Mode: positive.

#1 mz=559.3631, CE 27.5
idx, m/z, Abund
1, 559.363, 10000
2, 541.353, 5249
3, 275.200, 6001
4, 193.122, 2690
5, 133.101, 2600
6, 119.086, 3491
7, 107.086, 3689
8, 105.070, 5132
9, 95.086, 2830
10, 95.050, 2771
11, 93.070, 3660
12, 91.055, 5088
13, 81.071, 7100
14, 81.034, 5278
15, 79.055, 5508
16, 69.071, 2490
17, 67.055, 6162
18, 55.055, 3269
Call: Tentative composition C33H51O7+.
Assigned peaks: 55.055 C4H7+; 67.055 C5H7+; 69.071 C5H9+; 79.055 C6H7+; 81.034 C5H5O+; 81.071 C6H9+; 91.055 C7H7+; 93.070 C7H9+; 95.050 C6H7O+; 95.086 C7H11+; 105.070 C8H9+; 107.086 C8H11+; 119.086 C9H11+; 133.101 C10H13+; 193.122 C12H17O2+; 275.200 C18H27O2+; 541.353 C33H49O6+ loss of H2O; 559.363 C33H51O7+ (precursor)

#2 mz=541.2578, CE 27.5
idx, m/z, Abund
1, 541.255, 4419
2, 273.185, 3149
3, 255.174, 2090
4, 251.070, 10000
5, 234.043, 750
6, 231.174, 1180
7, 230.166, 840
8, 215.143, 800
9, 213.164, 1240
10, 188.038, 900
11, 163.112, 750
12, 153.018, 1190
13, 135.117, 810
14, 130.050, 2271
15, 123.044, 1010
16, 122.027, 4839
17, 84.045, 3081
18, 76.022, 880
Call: Tentative composition C26H41N2O8S+.
Assigned peaks: 76.022 C2H6NS+; 84.045 C4H6NO+; 122.027 C3H8NO2S+; 123.044 C7H7O2+; 130.050 C5H8NO3+; 135.117 C10H15+; 153.018 C7H5O4+; 163.112 C11H15O+; 188.038 C7H10NO3S+; 213.164 C16H21+; 215.143 C15H19O+; 231.174 C16H23O+; 234.043 C8H12NO5S+; 251.070 C8H15N2O5S+; 255.174 C18H23O+; 273.185 C18H25O2+; 541.255 C26H41N2O8S+ (precursor)

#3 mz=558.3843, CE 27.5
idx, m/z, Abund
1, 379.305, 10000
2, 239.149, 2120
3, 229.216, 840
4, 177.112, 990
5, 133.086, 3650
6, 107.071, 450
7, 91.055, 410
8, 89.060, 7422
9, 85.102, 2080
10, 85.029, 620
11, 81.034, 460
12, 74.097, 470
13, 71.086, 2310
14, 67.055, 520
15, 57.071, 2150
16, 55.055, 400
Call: Tentative composition C26H56NO11+.
Assigned peaks: 55.055 C4H7+; 57.071 C4H9+; 67.055 C5H7+; 71.086 C5H11+; 81.034 C5H5O+; 85.029 C4H5O2+; 85.102 C6H13+; 89.060 C4H9O2+; 91.055 C7H7+; 107.071 C4H11O3+; 133.086 C6H13O3+; 177.112 C8H17O4+; 229.216 C14H29O2+; 239.149 C10H23O6+; 379.305 C20H43O6+
Possible structures for C26H52O11 [M+NH4]+ (probability): CCCCCCCCOCCOCCOCCOCCOCCOCCOCCOCCOCC(=O)O: 0.22; CCCCCCCOCCOCCOCCOCCOCCOCCOCCOCCOCCC(=O)O: 0.04; something else: 0.74

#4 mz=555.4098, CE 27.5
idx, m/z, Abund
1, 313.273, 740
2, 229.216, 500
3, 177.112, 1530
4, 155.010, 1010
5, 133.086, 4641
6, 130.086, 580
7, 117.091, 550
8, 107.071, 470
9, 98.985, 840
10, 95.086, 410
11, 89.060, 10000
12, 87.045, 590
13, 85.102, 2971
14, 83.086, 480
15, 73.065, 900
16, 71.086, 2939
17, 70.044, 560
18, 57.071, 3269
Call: [M+H]+ of C28H58O10; a weak lead is CCCCCCCCCCOCCOCCOCCOCCOCCOCCOCCOCCOCCO or something close to it. Class: Organooxygen compounds.
Assigned peaks: 57.071 C4H9+; 71.086 C5H11+; 73.065 C4H9O+; 83.086 C6H11+; 85.102 C6H13+; 87.045 C4H7O2+; 89.060 C4H9O2+; 95.086 C7H11+; 107.071 C4H11O3+; 117.091 C6H13O2+; 133.086 C6H13O3+; 177.112 C8H17O4+; 229.216 C14H29O2+
Possible structures for C28H58O10 [M+H]+ (probability): CCCCCCCCCCOCCOCCOCCOCCOCCOCCOCCOCCOCCO: 0.51; CC(C)CCCCCCCOCCOCCOCCOCCOCCOCCOCCOCCOCCO: 0.06; something else: 0.43

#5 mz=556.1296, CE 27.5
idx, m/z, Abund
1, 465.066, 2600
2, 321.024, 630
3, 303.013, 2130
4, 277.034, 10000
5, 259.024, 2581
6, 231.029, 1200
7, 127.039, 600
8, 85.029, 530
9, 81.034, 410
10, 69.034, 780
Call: Tentative composition C23H26NO15+.
Assigned peaks: 69.034 C4H5O+; 81.034 C5H5O+; 85.029 C4H5O2+; 127.039 C6H7O3+; 231.029 C12H7O5+; 259.024 C13H7O6+; 277.034 C13H9O7+; 321.024 C14H9O9+; 465.066 C20H17O13+ loss of C3H9NO2

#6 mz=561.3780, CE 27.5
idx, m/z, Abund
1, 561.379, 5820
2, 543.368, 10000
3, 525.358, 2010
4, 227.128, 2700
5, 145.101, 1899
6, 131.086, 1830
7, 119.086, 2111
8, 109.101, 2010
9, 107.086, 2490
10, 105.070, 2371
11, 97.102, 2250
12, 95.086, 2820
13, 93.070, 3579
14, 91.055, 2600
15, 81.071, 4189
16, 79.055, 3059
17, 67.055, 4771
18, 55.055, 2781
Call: C33H53O7+; most likely C33H52O7 as [M+H]+. No structure assigned.
Assigned peaks: 55.055 C4H7+; 67.055 C5H7+; 79.055 C6H7+; 81.071 C6H9+; 91.055 C7H7+; 93.070 C7H9+; 95.086 C7H11+; 97.102 C7H13+; 105.070 C8H9+; 107.086 C8H11+; 109.101 C8H13+; 119.086 C9H11+; 131.086 C10H11+; 145.101 C11H13+; 227.128 C12H19O4+; 525.358 C33H49O5+ loss of 2 H2O; 543.368 C33H51O6+ loss of H2O; 561.379 C33H53O7+ (precursor)

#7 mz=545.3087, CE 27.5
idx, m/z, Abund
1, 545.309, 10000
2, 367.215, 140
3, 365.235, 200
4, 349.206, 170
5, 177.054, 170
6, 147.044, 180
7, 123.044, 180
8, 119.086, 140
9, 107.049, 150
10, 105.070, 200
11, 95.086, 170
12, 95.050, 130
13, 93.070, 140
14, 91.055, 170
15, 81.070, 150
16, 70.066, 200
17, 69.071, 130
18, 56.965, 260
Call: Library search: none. No formula scored well. Fragments with one fitting formula: 123.044 C7H7O2+, 119.086 C9H11+, 107.049 C7H7O+, 105.070 C8H9+, 95.086 C7H11+, 95.050 C6H7O+, 93.070 C7H9+, 91.055 C7H7+, 81.070 C6H9+, 70.066 C4H8N+. Commonly read as 91.055 (benzyl or tropylium), 70.066 (proline immonium), though other structures fit.

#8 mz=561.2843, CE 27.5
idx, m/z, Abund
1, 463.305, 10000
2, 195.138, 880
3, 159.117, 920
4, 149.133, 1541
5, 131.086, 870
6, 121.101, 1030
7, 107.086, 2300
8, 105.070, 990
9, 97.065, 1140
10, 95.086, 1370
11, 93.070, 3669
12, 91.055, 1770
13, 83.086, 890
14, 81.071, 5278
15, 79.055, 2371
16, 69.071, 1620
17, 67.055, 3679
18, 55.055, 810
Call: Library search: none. No formula scored well. Fragments with one fitting formula: 159.117 C12H15+, 149.133 C11H17+, 131.086 C10H11+, 121.101 C9H13+, 107.086 C8H11+, 105.070 C8H9+, 97.065 C6H9O+, 95.086 C7H11+, 93.070 C7H9+, 91.055 C7H7+, 83.086 C6H11+, 81.071 C6H9+, 79.055 C6H7+. Commonly read as 91.055 (benzyl or tropylium), though other structures fit.

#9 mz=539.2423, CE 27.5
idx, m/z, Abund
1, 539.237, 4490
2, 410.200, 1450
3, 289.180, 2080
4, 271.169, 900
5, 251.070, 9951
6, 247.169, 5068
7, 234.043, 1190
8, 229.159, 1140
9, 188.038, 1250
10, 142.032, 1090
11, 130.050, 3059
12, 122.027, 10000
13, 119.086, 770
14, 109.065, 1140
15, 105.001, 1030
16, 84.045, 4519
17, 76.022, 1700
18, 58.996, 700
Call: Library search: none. Ranked ion formulas (unconfirmed): C26H39N2O8S+, score 0.51. Assuming C26H39N2O8S+: fragments: 410.200 C21H32NO5S+, 289.180 C18H25O3+, 271.169 C18H23O2+, 247.169 C16H23O2+, 234.043 C8H12NO5S+, 229.159 C16H21O+, 188.038 C7H10NO3S+, 142.032 C6H8NOS+, 130.050 C5H8NO3+, 122.027 C3H8NO2S+, 119.086 C9H11+, 109.065 C7H9O+, 105.001 C3H5O2S+, 84.045 C4H6NO+, 76.022 C2H6NS+, 58.996 C2H3S+. Neutral losses: C5H7NO3 to 410.200.

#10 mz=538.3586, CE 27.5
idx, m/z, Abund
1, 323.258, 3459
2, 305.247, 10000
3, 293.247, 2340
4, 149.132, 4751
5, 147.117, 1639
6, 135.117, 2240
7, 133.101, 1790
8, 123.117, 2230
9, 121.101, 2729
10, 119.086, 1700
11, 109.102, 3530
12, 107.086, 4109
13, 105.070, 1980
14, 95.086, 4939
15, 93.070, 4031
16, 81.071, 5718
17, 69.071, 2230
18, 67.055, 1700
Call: C26H52NO10+; most likely C26H48O10 as [M+NH4]+. No structure assigned.
Assigned peaks: 67.055 C5H7+; 69.071 C5H9+; 81.071 C6H9+; 93.070 C7H9+; 95.086 C7H11+; 105.070 C8H9+; 107.086 C8H11+; 109.102 C8H13+; 119.086 C9H11+; 121.101 C9H13+; 123.117 C9H15+; 133.101 C10H13+; 135.117 C10H15+; 147.117 C11H15+; 149.132 C11H17+; 293.247 C19H33O2+

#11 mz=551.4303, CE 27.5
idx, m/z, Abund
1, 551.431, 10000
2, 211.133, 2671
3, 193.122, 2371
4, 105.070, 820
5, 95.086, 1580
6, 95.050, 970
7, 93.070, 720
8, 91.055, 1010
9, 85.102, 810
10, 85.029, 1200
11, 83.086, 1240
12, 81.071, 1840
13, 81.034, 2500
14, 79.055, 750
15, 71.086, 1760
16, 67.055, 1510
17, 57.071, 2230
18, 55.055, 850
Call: Tentative composition C33H59O6+.
Assigned peaks: 55.055 C4H7+; 57.071 C4H9+; 67.055 C5H7+; 71.086 C5H11+; 79.055 C6H7+; 81.034 C5H5O+; 81.071 C6H9+; 83.086 C6H11+; 85.029 C4H5O2+; 85.102 C6H13+; 91.055 C7H7+; 93.070 C7H9+; 95.050 C6H7O+; 95.086 C7H11+; 105.070 C8H9+; 193.122 C12H17O2+; 211.133 C12H19O3+; 551.431 C33H59O6+ (precursor)

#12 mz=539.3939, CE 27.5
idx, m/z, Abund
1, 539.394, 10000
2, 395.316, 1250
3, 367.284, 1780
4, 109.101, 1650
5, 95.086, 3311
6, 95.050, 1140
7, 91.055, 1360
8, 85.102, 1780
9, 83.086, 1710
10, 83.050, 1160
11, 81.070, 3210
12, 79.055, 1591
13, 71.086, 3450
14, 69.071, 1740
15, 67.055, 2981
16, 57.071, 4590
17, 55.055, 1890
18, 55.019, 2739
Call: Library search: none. No formula scored well. Fragments with one fitting formula: 109.101 C8H13+, 95.086 C7H11+, 95.050 C6H7O+, 91.055 C7H7+, 85.102 C6H13+, 83.086 C6H11+, 83.050 C5H7O+, 81.070 C6H9+, 79.055 C6H7+. Commonly read as 91.055 (benzyl or tropylium), though other structures fit.

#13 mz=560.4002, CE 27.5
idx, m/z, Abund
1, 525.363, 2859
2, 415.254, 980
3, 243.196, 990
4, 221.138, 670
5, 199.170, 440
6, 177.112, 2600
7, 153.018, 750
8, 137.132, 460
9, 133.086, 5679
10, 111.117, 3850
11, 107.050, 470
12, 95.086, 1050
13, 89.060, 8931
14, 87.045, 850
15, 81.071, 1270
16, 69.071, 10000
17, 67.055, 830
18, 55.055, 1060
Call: [M+NH4]+ of C26H54O11; a weak lead is CCCCCCC(O)COCCOCCOCCOCCOCCOCCOCCOCCOCCO or something close to it. Class: Organooxygen compounds.
Assigned peaks: 55.055 C4H7+; 67.055 C5H7+; 69.071 C5H9+; 81.071 C6H9+; 87.045 C4H7O2+; 89.060 C4H9O2+; 95.086 C7H11+; 107.050 C7H7O+; 111.117 C8H15+; 133.086 C6H13O3+; 137.132 C10H17+; 153.018 C7H5O4+; 177.112 C8H17O4+; 199.170 C12H23O2+; 221.138 C10H21O5+; 243.196 C14H27O3+; 415.254 C18H39O10+; 525.363 C26H53O10+ loss of H2O + NH3
Possible structures for C26H54O11 [M+NH4]+ (probability): CCCCCCC(O)COCCOCCOCCOCCOCCOCCOCCOCCOCCO: 0.42; something else: 0.58

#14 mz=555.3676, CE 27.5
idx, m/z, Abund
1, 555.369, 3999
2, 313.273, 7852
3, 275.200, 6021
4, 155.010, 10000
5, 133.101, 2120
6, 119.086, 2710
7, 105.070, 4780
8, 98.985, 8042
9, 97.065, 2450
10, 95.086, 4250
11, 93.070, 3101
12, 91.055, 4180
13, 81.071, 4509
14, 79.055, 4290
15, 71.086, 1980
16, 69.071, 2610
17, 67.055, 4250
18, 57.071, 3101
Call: Ion formula C34H51O6+; adduct and structure open.
Assigned peaks: 57.071 C4H9+; 67.055 C5H7+; 69.071 C5H9+; 71.086 C5H11+; 79.055 C6H7+; 81.071 C6H9+; 91.055 C7H7+; 93.070 C7H9+; 95.086 C7H11+; 97.065 C6H9O+; 105.070 C8H9+; 119.086 C9H11+; 133.101 C10H13+; 275.200 C18H27O2+; 313.273 C19H37O3+; 555.369 C34H51O6+ (precursor)

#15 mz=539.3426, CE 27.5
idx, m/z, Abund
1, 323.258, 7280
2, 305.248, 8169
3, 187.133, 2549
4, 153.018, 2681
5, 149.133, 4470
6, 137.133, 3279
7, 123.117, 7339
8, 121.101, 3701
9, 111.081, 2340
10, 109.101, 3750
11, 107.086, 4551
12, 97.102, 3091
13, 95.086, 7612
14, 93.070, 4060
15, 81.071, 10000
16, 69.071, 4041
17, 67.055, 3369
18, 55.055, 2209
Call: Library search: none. No formula scored well. Fragments with one fitting formula: 149.133 C11H17+, 137.133 C10H17+, 123.117 C9H15+, 121.101 C9H13+, 111.081 C7H11O+, 109.101 C8H13+, 107.086 C8H11+, 97.102 C7H13+, 95.086 C7H11+, 93.070 C7H9+, 81.071 C6H9+.

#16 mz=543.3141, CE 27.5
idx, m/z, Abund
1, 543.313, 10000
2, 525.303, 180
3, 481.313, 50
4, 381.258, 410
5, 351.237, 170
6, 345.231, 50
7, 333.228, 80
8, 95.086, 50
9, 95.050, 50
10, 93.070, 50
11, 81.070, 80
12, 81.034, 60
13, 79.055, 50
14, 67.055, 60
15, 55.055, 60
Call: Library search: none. No formula scored well. Neutral losses: H2O to 525.303. Fragments with one fitting formula: 95.086 C7H11+, 93.070 C7H9+, 81.070 C6H9+, 81.034 C5H5O+, 79.055 C6H7+, 67.055 C5H7+, 55.055 C4H7+.

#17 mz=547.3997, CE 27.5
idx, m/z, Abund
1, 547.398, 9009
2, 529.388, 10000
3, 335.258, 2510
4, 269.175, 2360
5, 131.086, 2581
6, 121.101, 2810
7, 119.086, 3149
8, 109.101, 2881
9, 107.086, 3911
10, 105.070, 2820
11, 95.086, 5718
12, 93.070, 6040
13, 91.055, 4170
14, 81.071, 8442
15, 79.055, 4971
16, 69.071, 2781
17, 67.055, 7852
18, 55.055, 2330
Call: Tentative composition C33H55O6+.
Assigned peaks: 55.055 C4H7+; 67.055 C5H7+; 69.071 C5H9+; 79.055 C6H7+; 81.071 C6H9+; 91.055 C7H7+; 93.070 C7H9+; 95.086 C7H11+; 105.070 C8H9+; 107.086 C8H11+; 109.101 C8H13+; 119.086 C9H11+; 121.101 C9H13+; 131.086 C10H11+; 269.175 C15H25O4+; 335.258 C21H35O3+; 529.388 C33H53O5+ loss of H2O; 547.398 C33H55O6+ (precursor)

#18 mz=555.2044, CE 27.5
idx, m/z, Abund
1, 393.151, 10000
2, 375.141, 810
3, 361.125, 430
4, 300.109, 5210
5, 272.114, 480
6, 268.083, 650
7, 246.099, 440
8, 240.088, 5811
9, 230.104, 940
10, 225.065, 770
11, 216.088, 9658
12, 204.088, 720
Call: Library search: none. No formula scored well. Neutral losses: C6H10O5 to 393.151.

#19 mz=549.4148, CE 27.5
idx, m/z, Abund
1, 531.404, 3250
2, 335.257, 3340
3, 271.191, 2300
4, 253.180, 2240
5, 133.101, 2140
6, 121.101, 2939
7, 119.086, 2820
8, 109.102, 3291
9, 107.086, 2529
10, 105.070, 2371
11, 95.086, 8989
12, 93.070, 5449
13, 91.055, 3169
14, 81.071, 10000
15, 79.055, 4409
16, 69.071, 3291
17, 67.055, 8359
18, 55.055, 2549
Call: Tentative composition C33H57O6+.
Assigned peaks: 55.055 C4H7+; 67.055 C5H7+; 69.071 C5H9+; 79.055 C6H7+; 81.071 C6H9+; 91.055 C7H7+; 93.070 C7H9+; 95.086 C7H11+; 105.070 C8H9+; 107.086 C8H11+; 109.102 C8H13+; 119.086 C9H11+; 121.101 C9H13+; 133.101 C10H13+; 253.180 C15H25O3+; 271.191 C15H27O4+; 531.404 C33H55O5+ loss of H2O

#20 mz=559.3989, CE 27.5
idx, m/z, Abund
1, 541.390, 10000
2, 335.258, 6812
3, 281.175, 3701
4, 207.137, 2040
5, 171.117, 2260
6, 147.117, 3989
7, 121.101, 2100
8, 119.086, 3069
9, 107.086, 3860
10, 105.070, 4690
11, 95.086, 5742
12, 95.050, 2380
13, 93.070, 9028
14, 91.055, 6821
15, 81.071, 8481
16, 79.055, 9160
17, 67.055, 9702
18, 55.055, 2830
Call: Tentative composition C34H55O6+.
Assigned peaks: 55.055 C4H7+; 67.055 C5H7+; 79.055 C6H7+; 81.071 C6H9+; 91.055 C7H7+; 93.070 C7H9+; 95.050 C6H7O+; 95.086 C7H11+; 105.070 C8H9+; 107.086 C8H11+; 119.086 C9H11+; 121.101 C9H13+; 147.117 C11H15+; 171.117 C13H15+; 207.137 C13H19O2+; 281.175 C16H25O4+; 335.258 C21H35O3+; 541.390 C34H53O5+ loss of H2O

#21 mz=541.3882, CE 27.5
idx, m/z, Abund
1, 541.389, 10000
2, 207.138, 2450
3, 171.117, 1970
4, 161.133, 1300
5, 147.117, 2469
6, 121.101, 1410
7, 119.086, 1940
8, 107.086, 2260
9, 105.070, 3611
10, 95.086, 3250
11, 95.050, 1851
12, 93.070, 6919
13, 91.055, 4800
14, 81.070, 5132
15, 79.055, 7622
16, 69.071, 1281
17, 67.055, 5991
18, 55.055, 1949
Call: Tentative composition C34H53O5+.
Assigned peaks: 55.055 C4H7+; 67.055 C5H7+; 69.071 C5H9+; 79.055 C6H7+; 81.070 C6H9+; 91.055 C7H7+; 93.070 C7H9+; 95.050 C6H7O+; 95.086 C7H11+; 105.070 C8H9+; 107.086 C8H11+; 119.086 C9H11+; 121.101 C9H13+; 147.117 C11H15+; 161.133 C12H17+; 171.117 C13H15+; 207.138 C13H19O2+; 541.389 C34H53O5+ (precursor)

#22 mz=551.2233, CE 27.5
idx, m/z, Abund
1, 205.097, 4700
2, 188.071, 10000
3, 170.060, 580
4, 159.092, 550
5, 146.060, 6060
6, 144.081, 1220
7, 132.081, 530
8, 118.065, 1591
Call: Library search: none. Ranked ion formulas (unconfirmed): C26H35N2O11+, score 0.62. The first would be C26H31NO11 as [M+NH4]+. Assuming C26H35N2O11+: fragments: 205.097 C11H13N2O2+, 188.071 C11H10NO2+, 170.060 C11H8NO+, 159.092 C10H11N2+, 146.060 C9H8NO+, 144.081 C10H10N+, 132.081 C9H10N+, 118.065 C8H8N+.

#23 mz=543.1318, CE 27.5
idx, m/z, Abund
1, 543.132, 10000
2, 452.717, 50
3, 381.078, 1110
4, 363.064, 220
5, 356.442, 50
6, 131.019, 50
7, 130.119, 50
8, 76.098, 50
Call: Tentative composition C21H28NaO15+.
Assigned peaks: 381.078 C15H18NaO10+; 543.132 C21H28NaO15+ (precursor)

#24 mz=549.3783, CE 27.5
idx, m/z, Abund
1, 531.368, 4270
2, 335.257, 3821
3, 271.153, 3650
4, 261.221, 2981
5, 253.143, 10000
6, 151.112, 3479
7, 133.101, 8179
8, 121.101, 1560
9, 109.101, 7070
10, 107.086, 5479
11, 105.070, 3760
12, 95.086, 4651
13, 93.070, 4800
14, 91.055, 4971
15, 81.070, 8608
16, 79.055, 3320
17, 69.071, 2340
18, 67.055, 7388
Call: Tentative composition C32H53O7+.
Assigned peaks: 67.055 C5H7+; 69.071 C5H9+; 79.055 C6H7+; 81.070 C6H9+; 91.055 C7H7+; 93.070 C7H9+; 95.086 C7H11+; 105.070 C8H9+; 107.086 C8H11+; 109.101 C8H13+; 121.101 C9H13+; 133.101 C10H13+; 151.112 C10H15O+; 253.143 C14H21O4+; 261.221 C18H29O+; 271.153 C14H23O5+; 335.257 C21H35O3+; 531.368 C32H51O6+ loss of H2O

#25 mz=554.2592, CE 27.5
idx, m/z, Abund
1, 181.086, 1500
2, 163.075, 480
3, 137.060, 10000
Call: C27H40NO11+; most likely C27H36O11 as [M+NH4]+. No structure assigned.
Assigned peaks: 137.060 C8H9O2+; 163.075 C10H11O2+; 181.086 C10H13O3+

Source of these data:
Organism listed for the study: Vernicia fordii
Mass spectrometer: Q Exactive
Dataset: Reference metabolome of Vernicia fordii, several tissues, redundant spectra removed
